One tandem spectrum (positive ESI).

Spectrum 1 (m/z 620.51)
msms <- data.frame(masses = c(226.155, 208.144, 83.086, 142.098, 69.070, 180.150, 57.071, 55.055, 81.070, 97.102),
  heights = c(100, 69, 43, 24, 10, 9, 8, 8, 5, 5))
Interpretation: By mass alone: 142.098 C6H12N3O+, 83.086 C6H11+, 81.070 C6H9+, 69.070 C5H9+, 57.071 C4H9+, 55.055 C4H7+. It comes off at 7.9 min.

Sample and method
Sample origin: Euphorbiaceae
Acquired on: Q-Exactive Plus
Preparation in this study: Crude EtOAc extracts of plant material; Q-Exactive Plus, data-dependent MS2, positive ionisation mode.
Material: plant crude extract
Method: Q-Exactive Plus, ddMS2, positive mode
Setting: New Caledonia
Extract: ethyl acetate
Data set: New Caledonian Euphorbiaceae part1
